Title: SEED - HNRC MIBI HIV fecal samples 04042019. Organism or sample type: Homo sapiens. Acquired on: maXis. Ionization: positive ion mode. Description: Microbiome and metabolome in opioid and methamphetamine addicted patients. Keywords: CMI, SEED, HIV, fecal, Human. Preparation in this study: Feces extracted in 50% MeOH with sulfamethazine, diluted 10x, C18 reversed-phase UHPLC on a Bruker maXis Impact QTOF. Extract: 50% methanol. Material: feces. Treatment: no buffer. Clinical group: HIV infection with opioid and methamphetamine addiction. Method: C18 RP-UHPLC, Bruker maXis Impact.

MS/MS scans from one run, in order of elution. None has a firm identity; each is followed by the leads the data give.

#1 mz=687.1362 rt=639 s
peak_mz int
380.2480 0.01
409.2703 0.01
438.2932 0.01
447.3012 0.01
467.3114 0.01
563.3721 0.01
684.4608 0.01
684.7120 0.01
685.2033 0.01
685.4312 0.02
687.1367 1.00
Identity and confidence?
Likely inorganic or metal-containing ion. This scan alone may not settle the call. (p = 0.59)

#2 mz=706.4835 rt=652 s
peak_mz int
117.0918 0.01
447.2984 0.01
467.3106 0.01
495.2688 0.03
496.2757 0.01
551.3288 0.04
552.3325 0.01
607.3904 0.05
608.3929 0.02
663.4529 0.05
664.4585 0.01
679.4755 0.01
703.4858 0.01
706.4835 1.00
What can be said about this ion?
Losses from the precursor: HCN to 679.4755. Low-mass fragments fit 117.0918 C6H13O2+. No formula scored well. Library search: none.

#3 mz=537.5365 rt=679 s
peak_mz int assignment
281.2970 0.16 C18H37N2+
282.2805 1.00 C18H36NO+
283.2847 0.20
299.3068 0.20 C18H39N2O+
300.3089 0.04
What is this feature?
[M+H]+ of C34H68N2O2; a weak lead is N-[2-(hexadecanoylamino)ethyl]hexadecanamide, CCCCCCCCCCCCCCCC(=O)NCCNC(=O)CCCCCCCCCCCCCCC or something close to it. (p = 0.68).
Chance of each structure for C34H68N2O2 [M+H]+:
- N-[2-(hexadecanoylamino)ethyl]hexadecanamide, CCCCCCCCCCCCCCCC(=O)NCCNC(=O)CCCCCCCCCCCCCCC, p=0.68
- none of these, p=0.32

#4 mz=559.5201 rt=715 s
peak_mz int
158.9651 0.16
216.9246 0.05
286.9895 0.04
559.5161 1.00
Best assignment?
Likely inorganic or metal-containing ion. This scan alone may not settle the call. (p = 0.78)

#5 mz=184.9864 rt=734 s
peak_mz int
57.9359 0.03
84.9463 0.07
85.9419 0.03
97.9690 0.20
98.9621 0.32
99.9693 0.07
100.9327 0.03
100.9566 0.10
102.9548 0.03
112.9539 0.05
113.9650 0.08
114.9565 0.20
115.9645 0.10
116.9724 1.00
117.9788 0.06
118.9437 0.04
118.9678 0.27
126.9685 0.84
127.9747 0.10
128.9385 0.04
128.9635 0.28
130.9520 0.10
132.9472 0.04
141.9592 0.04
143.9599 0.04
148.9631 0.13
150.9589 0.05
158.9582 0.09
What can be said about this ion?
Likely inorganic or metal-containing ion. (p = 0.80)

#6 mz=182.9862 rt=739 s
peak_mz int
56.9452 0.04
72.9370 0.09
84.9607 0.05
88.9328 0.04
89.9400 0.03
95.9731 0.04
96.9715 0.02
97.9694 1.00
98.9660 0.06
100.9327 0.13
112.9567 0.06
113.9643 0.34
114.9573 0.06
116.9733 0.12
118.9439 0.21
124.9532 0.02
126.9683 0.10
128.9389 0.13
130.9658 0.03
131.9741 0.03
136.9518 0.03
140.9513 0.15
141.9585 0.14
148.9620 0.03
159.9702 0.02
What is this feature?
Likely inorganic or metal-containing ion. (p = 0.80)

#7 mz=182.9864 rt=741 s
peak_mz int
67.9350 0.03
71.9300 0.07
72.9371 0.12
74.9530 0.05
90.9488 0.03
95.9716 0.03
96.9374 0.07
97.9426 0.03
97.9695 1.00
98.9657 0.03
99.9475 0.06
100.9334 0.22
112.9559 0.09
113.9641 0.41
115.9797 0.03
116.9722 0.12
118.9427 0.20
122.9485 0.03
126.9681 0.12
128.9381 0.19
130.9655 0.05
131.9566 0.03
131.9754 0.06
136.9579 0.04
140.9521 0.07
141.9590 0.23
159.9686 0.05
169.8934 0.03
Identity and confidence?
Likely inorganic or metal-containing ion. (p = 0.80)

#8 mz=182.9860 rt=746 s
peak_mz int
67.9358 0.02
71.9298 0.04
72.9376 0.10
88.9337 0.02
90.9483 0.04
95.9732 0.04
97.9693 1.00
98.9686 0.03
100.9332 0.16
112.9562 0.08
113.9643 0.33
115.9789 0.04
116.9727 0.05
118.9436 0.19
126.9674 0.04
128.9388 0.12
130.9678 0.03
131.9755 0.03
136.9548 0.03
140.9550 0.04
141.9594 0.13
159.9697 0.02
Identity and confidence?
Likely inorganic or metal-containing ion. (p = 0.80)

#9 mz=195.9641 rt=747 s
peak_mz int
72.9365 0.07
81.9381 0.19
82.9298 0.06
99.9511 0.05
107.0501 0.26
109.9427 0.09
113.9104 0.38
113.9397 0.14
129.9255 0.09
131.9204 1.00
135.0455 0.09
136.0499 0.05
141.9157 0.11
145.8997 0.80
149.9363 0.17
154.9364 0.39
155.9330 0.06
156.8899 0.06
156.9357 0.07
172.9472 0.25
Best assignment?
Likely inorganic or metal-containing ion. (p = 0.80)
